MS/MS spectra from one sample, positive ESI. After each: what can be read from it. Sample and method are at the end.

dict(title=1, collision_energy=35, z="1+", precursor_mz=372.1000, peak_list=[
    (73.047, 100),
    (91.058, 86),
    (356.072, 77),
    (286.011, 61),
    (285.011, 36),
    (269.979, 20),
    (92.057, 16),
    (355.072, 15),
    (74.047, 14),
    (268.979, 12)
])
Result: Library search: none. No confident formula. It comes off at 4.8 min.

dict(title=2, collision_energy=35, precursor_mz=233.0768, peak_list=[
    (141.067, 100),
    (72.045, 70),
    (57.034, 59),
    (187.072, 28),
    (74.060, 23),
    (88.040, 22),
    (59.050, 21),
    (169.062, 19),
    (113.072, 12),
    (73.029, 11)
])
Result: Tentatively CC(NC(=O)C(=O)NC(C)C(=O)O)C(=O)O (C8H12N2O6, [M+H]+). The spectrum may be mixed. It comes off at 4.8 min.
Candidates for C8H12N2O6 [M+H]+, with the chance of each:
- 0.64 CC(NC(=O)C(=O)NC(C)C(=O)O)C(=O)O
- 0.36 other
Peak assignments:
- 57.034 C3H5O+ (C5H8N2O5 lost)
- 59.050 C3H7O+ (C5H6N2O5 lost)
- 72.045 C3H6NO+ (C5H7NO5 lost)
- 73.029 C3H5O2+ (C5H8N2O4 lost)
- 74.060 C3H8NO+ (C5H5NO5 lost)
- 88.040 C3H6NO2+ (C5H7NO4 lost)
- 113.072 C5H9N2O+ (C3H4O5 lost)
- 141.067 C6H9N2O2+ (C2H4O4 lost)
- 169.062 C7H9N2O3+ (CH2O2 + H2O lost)
- 187.072 C7H11N2O4+ (CH2O2 lost)

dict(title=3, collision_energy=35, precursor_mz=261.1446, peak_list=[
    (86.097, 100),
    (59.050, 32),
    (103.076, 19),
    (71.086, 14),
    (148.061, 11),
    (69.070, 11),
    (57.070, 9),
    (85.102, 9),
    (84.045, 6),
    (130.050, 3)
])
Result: Ion C11H21N2O5+, likely [M+H]+ of C11H20N2O5; structure open. Class: Carboxylic acids and derivatives. The spectrum may be mixed. It comes off at 4.8 min.
Candidates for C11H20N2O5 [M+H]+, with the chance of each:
- 0.15 Isoleucylglutamate, CCC(C)C(N)C(=O)NC(CCC(=O)O)C(=O)O
- 0.14 Leu-Glu, CC(C)CC(N)C(=O)NC(CCC(=O)O)C(=O)O
- 0.71 other
Peak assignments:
- 57.070 C4H9+
- 59.050 C3H7O+
- 69.070 C5H9+ (C6H12N2O5 lost)
- 71.086 C5H11+ (C6H10N2O5 lost)
- 84.045 C4H6NO+ (C7H15NO4 lost)
- 85.102 C6H13+ (C5H8N2O5 lost)
- 86.097 C5H12N+ (C6H9NO5 lost)
- 103.076 C5H11O2+ (C6H10N2O3 lost)
- 148.061 C5H10NO4+ (C6H11NO lost)

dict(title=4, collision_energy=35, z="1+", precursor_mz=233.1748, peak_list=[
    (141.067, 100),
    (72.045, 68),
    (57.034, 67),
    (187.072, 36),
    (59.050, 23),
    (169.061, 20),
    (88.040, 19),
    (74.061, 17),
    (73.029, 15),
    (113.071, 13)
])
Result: Composition C12H25O4+; not identified further. A better scan would help confirm this. Much of the strong signal is not assigned to this ion. The spectrum may be mixed. It comes off at 4.8 min.

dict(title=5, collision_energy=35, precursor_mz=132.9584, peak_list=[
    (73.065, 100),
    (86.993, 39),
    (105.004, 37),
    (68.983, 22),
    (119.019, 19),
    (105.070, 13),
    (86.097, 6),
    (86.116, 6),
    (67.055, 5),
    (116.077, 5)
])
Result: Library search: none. No confident formula. It comes off at 4.8 min.

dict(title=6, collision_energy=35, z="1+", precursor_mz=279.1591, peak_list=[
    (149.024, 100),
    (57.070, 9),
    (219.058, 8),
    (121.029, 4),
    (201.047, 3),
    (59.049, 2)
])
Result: Likely Dibutyl phthalate, CCCCOC(=O)c1ccccc1C(=O)OCCCC or a close isomer (C16H22O4, [M+H]+). Class: Benzene and substituted derivatives. It comes off at 4.8 min.
Candidates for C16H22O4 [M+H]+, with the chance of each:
- 0.82 Dibutyl phthalate, CCCCOC(=O)c1ccccc1C(=O)OCCCC
- 0.06 Diisobutyl phthalate, CC(C)COC(=O)c1ccccc1C(=O)OCC(C)C
- 0.12 other
Peak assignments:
- 57.070 C4H9+
- 121.029 C7H5O2+ (C9H18O2 lost)
- 149.024 C8H5O3+ (C8H18O lost)

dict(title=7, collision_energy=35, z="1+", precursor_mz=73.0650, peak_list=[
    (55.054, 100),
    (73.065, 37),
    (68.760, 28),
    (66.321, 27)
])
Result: Ion C4H9O+, likely [M+H]+ of C4H8O; structure open. Class: Organooxygen compounds. A better scan would help confirm this. It comes off at 4.9 min.
Candidates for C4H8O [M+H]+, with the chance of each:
- 0.29 Butanone, CCC(C)=O
- 0.08 2-methylpropanal, CC(C)C=O
- 0.06 3-Buten-1-ol, C=CCCO
- 0.05 Cyclobutanol, OC1CCC1
- 0.52 other
Peak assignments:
- 55.054 C4H7+ (H2O lost)
- 73.065 C4H9O+ (precursor)

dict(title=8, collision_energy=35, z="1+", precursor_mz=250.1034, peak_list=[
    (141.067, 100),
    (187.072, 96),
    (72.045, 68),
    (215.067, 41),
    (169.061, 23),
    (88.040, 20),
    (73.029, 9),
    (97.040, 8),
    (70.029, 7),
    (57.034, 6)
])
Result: Tentatively CC(NC(=O)C(=O)NC(C)C(=O)O)C(=O)O (C8H12N2O6, [M+NH4]+). Class: Carboxylic acids and derivatives. It comes off at 4.9 min.
Candidates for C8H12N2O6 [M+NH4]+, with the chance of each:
- 0.64 CC(NC(=O)C(=O)NC(C)C(=O)O)C(=O)O
- 0.36 other
Peak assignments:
- 57.034 C3H5O+ (C5H11N3O5 lost)
- 70.029 C3H4NO+ (C5H12N2O5 lost)
- 72.045 C3H6NO+ (C5H10N2O5 lost)
- 73.029 C3H5O2+ (C5H11N3O4 lost)
- 88.040 C3H6NO2+ (C5H10N2O4 lost)
- 97.040 C4H5N2O+ (C4H11NO5 lost)
- 141.067 C6H9N2O2+ (C2H7NO4 lost)
- 169.061 C7H9N2O3+ (CH7NO3 lost)
- 187.072 C7H11N2O4+ (CH5NO2 lost)
- 215.067 C8H11N2O5+ (H2O + NH3 lost)

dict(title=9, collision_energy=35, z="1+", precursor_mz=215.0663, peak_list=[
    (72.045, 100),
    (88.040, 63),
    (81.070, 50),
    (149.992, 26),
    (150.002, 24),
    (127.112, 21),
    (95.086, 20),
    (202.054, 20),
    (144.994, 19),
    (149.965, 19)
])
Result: Best ion formula, uncertain: C8H11N2O5+. It comes off at 4.9 min.
Candidates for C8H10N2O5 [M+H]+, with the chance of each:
- 0.11 (2,5-dioxopyrrolidin-1-yl) 2-acetamidoacetate, CC(=O)NCC(=O)ON1C(=O)CCC1=O
- 0.89 other
Peak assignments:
- 72.045 C3H6NO+ (C5H5NO4 lost)
- 81.070 C6H9+ (C2H2N2O5 lost)
- 88.040 C3H6NO2+ (C5H5NO3 lost)
- 95.086 C7H11+ (CN2O5 lost)

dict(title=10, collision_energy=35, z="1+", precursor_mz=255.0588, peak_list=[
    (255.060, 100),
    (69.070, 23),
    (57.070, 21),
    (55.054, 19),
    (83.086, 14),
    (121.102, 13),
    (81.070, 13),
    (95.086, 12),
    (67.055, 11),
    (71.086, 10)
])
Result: Tentatively CC(NC(=O)C(=O)NC(C)C(=O)O)C(=O)O (C8H12N2O6, [M+Na]+). Another ion of the same compound would help confirm this. It comes off at 4.9 min.
Peak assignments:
- 55.054 C4H7+
- 57.070 C4H9+ (C4H3N2NaO6 lost)
- 67.055 C5H7+ (C3H5N2NaO6 lost)
- 69.070 C5H9+ (C3H3N2NaO6 lost)
- 71.086 C5H11+ (C3HN2NaO6 lost)
- 81.070 C6H9+ (C2H3N2NaO6 lost)
- 83.086 C6H11+ (C2HN2NaO6 lost)
- 95.086 C7H11+ (CHN2NaO6 lost)
- 255.060 C8H12N2NaO6+ (precursor)

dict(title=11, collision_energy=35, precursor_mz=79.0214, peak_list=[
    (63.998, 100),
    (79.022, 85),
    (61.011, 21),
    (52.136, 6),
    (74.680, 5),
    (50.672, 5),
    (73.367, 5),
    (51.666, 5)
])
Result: [M+H]+ of C2H6OS: Dimethyl sulfoxide, C[S+](C)[O-]. It comes off at 4.9 min.
Candidates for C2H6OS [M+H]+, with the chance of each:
- 0.90 Dimethyl sulfoxide, C[S+](C)[O-]
- 0.10 other
Peak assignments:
- 61.011 C2H5S+ (H2O lost)
- 79.022 C2H7OS+ (precursor)

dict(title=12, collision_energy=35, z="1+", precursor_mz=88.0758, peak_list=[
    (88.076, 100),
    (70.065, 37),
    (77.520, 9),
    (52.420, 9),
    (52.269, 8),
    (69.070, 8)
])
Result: Ion C4H10NO+, likely [M+H]+ of C4H9NO; structure open. A better scan would help confirm this. It comes off at 4.9 min.
Candidates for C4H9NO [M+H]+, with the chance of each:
- 0.24 2-(1-Aziridinyl)ethanol, OCCN1CC1
- 0.05 (1-methylaziridin-2-yl)methanol, CN1CC1CO
- 0.04 1-(methylamino)prop-2-en-1-ol, C=CC(O)NC
- 0.67 other
Peak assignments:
- 70.065 C4H8N+ (H2O lost)
- 88.076 C4H10NO+ (precursor)

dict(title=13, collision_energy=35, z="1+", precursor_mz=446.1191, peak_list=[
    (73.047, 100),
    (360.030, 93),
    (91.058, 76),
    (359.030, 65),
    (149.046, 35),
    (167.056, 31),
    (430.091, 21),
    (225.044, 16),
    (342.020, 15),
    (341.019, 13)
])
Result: Reads as siloxane background ion. It comes off at 4.9 min.

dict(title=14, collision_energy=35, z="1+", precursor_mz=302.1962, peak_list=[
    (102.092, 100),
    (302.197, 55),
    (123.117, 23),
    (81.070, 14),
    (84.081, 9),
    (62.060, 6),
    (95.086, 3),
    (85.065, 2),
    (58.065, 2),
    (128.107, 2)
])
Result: Tentatively CC1(C)CC(OC(=O)CCC(=O)O)CC(C)(C)N1CCO (C15H27NO5, [M+H]+). It comes off at 4.9 min.
Candidates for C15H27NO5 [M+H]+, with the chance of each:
- 0.64 CC1(C)CC(OC(=O)CCC(=O)O)CC(C)(C)N1CCO
- 0.05 CC1(C)CC(O)CC(C)(C)N1CCOC(=O)CCC(=O)O
- 0.04 CCON1C(C)(C)CC(OC(=O)CCC(=O)O)CC1(C)C
- 0.03 CC(O)N1C(C)(C)CC(OC(=O)CCC(=O)O)CC1(C)C
- 0.24 other
Peak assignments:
- 62.060 C2H8NO+
- 81.070 C6H9+
- 84.081 C5H10N+
- 102.092 C5H12NO+
- 123.117 C9H15+ (C6H13NO5 lost)
- 302.197 C15H28NO5+ (precursor)

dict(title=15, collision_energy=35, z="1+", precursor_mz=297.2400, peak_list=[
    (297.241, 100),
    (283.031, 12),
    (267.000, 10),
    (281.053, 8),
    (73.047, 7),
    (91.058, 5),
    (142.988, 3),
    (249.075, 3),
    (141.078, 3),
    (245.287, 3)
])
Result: Composition C16H34NaO3+; not identified further. Another ion of the same compound would help confirm this. It comes off at 4.9 min.

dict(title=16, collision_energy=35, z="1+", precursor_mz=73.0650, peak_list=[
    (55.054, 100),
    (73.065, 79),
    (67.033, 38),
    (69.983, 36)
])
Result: Composition C4H9O+; not identified further. It comes off at 4.9 min.
Candidates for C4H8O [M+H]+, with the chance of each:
- 0.33 2-methylpropanal, CC(C)C=O
- 0.11 Butanone, CCC(C)=O
- 0.06 Butanal, CCCC=O
- 0.50 other
Peak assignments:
- 55.054 C4H7+ (H2O lost)
- 73.065 C4H9O+ (precursor)

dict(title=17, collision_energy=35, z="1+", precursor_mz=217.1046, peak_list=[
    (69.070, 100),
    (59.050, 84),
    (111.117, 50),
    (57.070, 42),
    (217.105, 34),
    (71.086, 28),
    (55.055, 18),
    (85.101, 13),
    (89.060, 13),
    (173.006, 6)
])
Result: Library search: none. Candidate ion formulas, none certain: C8H18NaO5+ (score 0.61, explains 85%). The first would be C8H18O5 as [M+Na]+. Under C8H18NaO5+: peaks explained: 89.060 C4H9O2+, 85.101 C6H13+, 71.086 C5H11+, 69.070 C5H9+, 59.050 C3H7O+, 57.070 C4H9+, 55.055 C4H7+. The spectrum may be mixed. It comes off at 4.9 min.

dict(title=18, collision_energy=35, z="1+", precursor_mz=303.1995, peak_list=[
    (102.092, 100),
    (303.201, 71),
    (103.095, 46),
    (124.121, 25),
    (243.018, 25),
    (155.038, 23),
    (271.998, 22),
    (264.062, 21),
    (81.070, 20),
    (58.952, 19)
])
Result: Composition C15H28NO5+; not identified further. The selected precursor is its M+1 isotope peak. It comes off at 4.9 min.

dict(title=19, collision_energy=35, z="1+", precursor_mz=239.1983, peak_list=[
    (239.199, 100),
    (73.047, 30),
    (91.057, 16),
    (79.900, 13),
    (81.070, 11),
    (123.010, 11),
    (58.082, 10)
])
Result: Reads as siloxane background ion. A better scan would help confirm this. It comes off at 5.0 min.

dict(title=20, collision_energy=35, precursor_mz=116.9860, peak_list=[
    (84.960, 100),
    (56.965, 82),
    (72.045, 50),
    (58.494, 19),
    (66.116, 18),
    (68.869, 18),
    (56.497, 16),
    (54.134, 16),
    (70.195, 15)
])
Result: Reads as inorganic or metal-containing ion. A better scan would help confirm this. It comes off at 5.0 min.

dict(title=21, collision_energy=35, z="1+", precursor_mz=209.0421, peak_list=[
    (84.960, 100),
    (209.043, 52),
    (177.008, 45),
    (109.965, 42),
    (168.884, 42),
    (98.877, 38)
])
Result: Reads as inorganic or metal-containing ion. It comes off at 5.0 min.

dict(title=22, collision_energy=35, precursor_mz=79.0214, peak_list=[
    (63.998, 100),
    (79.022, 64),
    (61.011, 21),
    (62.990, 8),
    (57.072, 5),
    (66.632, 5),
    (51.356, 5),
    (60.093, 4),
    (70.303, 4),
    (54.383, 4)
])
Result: [M+H]+ of C2H6OS: Dimethyl sulfoxide, C[S+](C)[O-]. It comes off at 5.0 min.
Candidates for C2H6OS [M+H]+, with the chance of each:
- 0.91 Dimethyl sulfoxide, C[S+](C)[O-]
- 0.09 other
Peak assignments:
- 61.011 C2H5S+ (H2O lost)
- 62.990 CH3OS+ (CH4 lost)
- 79.022 C2H7OS+ (precursor)

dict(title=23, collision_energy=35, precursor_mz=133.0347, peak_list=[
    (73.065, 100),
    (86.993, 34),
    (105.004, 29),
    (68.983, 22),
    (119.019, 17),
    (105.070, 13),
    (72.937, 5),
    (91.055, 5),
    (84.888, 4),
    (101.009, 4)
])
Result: Likely magnesium adduct ion: MgC3H9O4+. The spectrum may be mixed. It comes off at 5.0 min.

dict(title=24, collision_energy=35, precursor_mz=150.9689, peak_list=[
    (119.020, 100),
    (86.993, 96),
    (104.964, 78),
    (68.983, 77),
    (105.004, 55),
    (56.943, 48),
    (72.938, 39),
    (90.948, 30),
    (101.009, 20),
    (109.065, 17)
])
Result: Likely iron adduct ion: FeC2H7O4+. The spectrum may be mixed. It comes off at 5.0 min.

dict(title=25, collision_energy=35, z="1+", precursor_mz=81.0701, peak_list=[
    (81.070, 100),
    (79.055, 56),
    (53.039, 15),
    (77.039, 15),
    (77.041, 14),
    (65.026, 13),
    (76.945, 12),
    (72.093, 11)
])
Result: Composition C6H9+; not identified further. A better scan would help confirm this. It comes off at 5.0 min.

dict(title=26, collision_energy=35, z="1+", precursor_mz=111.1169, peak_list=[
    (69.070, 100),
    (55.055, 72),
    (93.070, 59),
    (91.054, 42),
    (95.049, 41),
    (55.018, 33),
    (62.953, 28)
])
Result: Composition C8H15+; not identified further. It comes off at 5.0 min.

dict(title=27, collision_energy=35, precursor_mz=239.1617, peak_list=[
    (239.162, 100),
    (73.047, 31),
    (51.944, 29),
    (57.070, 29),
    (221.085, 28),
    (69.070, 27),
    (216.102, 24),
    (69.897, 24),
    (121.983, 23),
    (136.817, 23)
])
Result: Reads as siloxane background ion. A better scan would help confirm this. The spectrum may be mixed. It comes off at 5.0 min.

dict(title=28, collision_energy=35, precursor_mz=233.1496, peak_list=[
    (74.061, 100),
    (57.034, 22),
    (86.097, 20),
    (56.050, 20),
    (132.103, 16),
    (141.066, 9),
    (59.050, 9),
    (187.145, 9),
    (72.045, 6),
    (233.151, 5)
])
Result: Ion C10H21N2O4+, likely [M+H]+ of C10H20N2O4; structure open. Class: Carboxylic acids and derivatives. It comes off at 5.0 min.
Candidates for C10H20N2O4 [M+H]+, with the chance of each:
- 0.30 Threonylleucine, CC(C)CC(NC(=O)C(N)C(C)O)C(=O)O
- 0.10 Thr-Ile, CCC(C)C(NC(=O)C(N)C(C)O)C(=O)O
- 0.60 other
Peak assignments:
- 56.050 C3H6N+ (C7H15NO4 lost)
- 57.034 C3H5O+ (C7H16N2O3 lost)
- 59.050 C3H7O+ (C7H14N2O3 lost)
- 72.045 C3H6NO+ (C7H15NO3 lost)
- 74.061 C3H8NO+ (C7H13NO3 lost)
- 86.097 C5H12N+ (C5H9NO4 lost)
- 132.103 C6H14NO2+ (C4H7NO2 lost)
- 187.145 C9H19N2O2+ (CH2O2 lost)
- 233.151 C10H21N2O4+ (precursor)

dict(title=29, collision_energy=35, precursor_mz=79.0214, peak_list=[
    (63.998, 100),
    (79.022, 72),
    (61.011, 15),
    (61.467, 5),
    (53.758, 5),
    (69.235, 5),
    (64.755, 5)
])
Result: [M+H]+ of C2H6OS: Dimethyl sulfoxide, C[S+](C)[O-]. It comes off at 5.1 min.
Candidates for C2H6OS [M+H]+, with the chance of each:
- 0.90 Dimethyl sulfoxide, C[S+](C)[O-]
- 0.10 other
Peak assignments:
- 61.011 C2H5S+ (H2O lost)
- 79.022 C2H7OS+ (precursor)

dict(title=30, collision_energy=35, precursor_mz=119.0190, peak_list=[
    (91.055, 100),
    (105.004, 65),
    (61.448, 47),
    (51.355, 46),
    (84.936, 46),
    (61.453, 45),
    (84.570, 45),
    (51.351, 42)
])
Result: Likely magnesium adduct ion: MgC2H7O4+. A better scan would help confirm this. It comes off at 5.1 min.

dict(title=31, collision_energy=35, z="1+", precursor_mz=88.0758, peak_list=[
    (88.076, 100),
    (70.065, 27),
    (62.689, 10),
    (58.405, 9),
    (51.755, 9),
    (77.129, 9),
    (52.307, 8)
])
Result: Composition C4H10NO+; not identified further. A better scan would help confirm this. It comes off at 5.1 min.

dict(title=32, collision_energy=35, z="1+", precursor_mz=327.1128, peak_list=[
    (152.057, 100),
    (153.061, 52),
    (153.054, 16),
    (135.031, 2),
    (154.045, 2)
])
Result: Best ion formula, uncertain: C12H16N5O6+. The selected precursor is its M+1 isotope peak. It comes off at 5.1 min.

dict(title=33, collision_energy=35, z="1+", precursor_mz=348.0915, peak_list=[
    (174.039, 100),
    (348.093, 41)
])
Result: Best ion formula, uncertain: C12H15N5NaO6+. Another ion of the same compound would help confirm this. It comes off at 5.1 min.
Peak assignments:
- 174.039 C5H5N5NaO+ (C7H10O5 lost)
- 348.093 C12H15N5NaO6+ (precursor)

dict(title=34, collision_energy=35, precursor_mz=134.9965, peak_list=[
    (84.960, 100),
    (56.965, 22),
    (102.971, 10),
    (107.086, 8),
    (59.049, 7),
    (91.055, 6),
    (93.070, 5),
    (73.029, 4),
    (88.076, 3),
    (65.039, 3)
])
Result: Likely calcium adduct ion: CaC2H7O4+. The spectrum may be mixed. It comes off at 5.1 min.

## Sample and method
Organism: Vibrio cholerae
Mass spectrometer: Thermo Fusion Orbitrap
Run details: method: rp pos; material: bacterial cells; strain: N16961 background
Data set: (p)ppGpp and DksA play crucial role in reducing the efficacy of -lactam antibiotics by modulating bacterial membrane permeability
